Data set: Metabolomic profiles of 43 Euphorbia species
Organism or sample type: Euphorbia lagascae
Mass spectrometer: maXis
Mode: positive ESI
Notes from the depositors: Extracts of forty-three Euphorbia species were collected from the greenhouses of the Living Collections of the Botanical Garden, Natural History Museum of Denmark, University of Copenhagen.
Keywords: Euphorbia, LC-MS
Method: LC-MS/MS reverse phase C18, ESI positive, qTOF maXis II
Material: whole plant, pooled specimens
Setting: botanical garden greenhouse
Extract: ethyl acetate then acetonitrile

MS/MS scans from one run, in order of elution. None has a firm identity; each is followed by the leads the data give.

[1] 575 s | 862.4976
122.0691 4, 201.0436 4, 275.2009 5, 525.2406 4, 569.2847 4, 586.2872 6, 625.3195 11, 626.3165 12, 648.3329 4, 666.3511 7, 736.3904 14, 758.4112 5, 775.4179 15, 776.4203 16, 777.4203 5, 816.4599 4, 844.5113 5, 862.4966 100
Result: Formula: undetermined. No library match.

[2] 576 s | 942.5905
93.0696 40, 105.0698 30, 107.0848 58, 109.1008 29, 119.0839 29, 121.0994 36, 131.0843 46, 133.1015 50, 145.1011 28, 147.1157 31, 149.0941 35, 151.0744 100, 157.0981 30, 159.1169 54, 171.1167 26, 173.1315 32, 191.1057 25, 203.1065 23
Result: Fragments with one fitting formula: 173.1315 C13H17+, 131.0843 C10H11+, 119.0839 C9H11+, 109.1008 C8H13+, 107.0848 C8H11+, 105.0698 C8H9+, 93.0696 C7H9+. Formula: undetermined. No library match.

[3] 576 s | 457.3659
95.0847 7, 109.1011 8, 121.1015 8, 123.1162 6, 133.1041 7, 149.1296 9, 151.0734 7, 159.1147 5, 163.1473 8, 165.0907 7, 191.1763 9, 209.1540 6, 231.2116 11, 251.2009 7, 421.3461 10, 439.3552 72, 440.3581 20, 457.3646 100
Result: Likely formula C30H48O3 ([M+H]+, ion C30H49O3+). Estimated probability 0.87.
Fragment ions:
  95.0847 C7H11+
  109.1011 C8H13+
  123.1162 C9H15+
  151.0734 C9H11O2+
  159.1147 C12H15+
  163.1473 C12H19+
  165.0907 C10H13O2+
  439.3552 C30H47O2+
  457.3646 C30H49O3+ (precursor)

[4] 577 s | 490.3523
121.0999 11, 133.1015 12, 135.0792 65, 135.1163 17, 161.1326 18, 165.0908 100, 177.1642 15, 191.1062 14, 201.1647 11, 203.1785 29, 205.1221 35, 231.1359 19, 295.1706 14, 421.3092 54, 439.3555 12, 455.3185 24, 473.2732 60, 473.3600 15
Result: Likely formula C29H44O5 ([M+NH4]+, ion C29H48NO5+).

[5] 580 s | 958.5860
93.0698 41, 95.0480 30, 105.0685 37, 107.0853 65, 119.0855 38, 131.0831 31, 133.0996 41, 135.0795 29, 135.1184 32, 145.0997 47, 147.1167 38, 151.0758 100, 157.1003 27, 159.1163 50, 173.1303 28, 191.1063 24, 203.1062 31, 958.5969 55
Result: Best ion formula, uncertain: C53H84NO14+.

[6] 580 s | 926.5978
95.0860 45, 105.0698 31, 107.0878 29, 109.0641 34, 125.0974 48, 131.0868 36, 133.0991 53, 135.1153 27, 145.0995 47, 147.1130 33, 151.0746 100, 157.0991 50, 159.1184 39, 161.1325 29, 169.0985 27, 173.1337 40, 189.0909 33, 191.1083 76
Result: Fragments with one fitting formula: 157.0991 C12H13+, 145.0995 C11H13+, 109.0641 C7H9O+, 105.0698 C8H9+. Formula: undetermined. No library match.

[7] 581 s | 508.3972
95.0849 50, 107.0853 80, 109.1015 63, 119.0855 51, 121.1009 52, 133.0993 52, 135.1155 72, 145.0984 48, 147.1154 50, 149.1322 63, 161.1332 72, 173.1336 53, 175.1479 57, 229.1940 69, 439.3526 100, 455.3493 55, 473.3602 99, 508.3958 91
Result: Likely formula C30H50O5 ([M+NH4]+, ion C30H54NO5+). Estimated probability 0.94.
Fragment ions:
  95.0849 C7H11+
  107.0853 C8H11+
  119.0855 C9H11+
  229.1940 C17H25+
  455.3493 C30H47O3+
  473.3602 C30H49O4+
  508.3958 C30H54NO5+ (precursor)

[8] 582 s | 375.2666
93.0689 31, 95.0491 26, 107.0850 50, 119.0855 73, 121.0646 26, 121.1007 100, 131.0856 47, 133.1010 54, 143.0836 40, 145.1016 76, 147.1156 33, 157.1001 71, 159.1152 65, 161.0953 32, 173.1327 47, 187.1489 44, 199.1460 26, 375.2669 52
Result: Best ion formula, uncertain: C27H35O+. Estimated probability 0.74.
Fragment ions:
  93.0689 C7H9+
  95.0491 C6H7O+
  107.0850 C8H11+
  119.0855 C9H11+
  121.0646 C8H9O+
  143.0836 C11H11+
  157.1001 C12H13+
  159.1152 C12H15+
  161.0953 C11H13O+
  199.1460 C15H19+
  375.2669 C27H35O+ (precursor)
Possible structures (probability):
  3-hydroxy-10'-apo-alpha-carotenal, CC(C=CC=O)=CC=CC=C(C)C=CC=C(C)C=CC1C(C)=CC(O)CC1(C)C as [M+H-H2O]+ 13%
  CC(C=CC=O)=CC=CC=C(C)C=CC=C(C)C=CC1C(C)=CC=CC1(C)C as [M+H]+ (in silico) 9%
  not listed 78%

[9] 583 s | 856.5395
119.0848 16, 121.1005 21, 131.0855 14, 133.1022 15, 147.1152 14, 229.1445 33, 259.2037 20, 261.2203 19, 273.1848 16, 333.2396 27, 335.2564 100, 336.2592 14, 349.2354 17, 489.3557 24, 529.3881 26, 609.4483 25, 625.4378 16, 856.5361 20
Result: Fragments with one fitting formula: 119.0848 C9H11+. Formula: undetermined. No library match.

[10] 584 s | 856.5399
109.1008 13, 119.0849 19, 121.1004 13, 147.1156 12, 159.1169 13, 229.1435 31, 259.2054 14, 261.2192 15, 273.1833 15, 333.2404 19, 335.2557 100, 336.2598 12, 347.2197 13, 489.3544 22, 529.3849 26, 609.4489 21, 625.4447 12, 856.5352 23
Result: Fragments with one fitting formula: 119.0849 C9H11+, 109.1008 C8H13+. Formula: undetermined. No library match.

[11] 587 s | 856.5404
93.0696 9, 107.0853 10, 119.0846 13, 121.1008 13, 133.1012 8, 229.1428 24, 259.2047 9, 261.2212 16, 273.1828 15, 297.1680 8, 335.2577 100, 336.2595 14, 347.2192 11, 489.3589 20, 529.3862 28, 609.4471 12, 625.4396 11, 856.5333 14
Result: Fragments with one fitting formula: 119.0846 C9H11+, 107.0853 C8H11+, 93.0696 C7H9+. Formula: undetermined. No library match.

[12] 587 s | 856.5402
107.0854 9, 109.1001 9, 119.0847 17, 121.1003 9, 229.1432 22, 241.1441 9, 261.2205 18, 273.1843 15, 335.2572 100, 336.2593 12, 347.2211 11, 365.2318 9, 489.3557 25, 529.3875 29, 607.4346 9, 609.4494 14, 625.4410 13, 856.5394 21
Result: Fragments with one fitting formula: 119.0847 C9H11+, 109.1001 C8H13+, 107.0854 C8H11+. Formula: undetermined. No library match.

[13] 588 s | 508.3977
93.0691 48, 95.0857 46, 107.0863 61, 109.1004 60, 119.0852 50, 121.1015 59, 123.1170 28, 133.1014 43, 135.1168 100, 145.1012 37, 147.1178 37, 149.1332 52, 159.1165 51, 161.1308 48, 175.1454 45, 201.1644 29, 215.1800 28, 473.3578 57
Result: Composition C30H54NO5+; not identified further. A better scan would help confirm this.

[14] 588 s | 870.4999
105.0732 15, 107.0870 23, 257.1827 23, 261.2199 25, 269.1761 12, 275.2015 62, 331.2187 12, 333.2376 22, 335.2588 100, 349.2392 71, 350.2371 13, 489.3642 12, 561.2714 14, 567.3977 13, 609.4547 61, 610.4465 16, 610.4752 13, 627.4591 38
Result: Formula: undetermined. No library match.

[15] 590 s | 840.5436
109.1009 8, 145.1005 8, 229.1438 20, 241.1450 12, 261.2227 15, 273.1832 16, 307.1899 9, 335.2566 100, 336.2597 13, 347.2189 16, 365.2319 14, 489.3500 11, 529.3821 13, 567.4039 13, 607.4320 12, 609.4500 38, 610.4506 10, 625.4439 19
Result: Fragments with one fitting formula: 145.1005 C11H13+, 109.1009 C8H13+. Formula: undetermined. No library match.
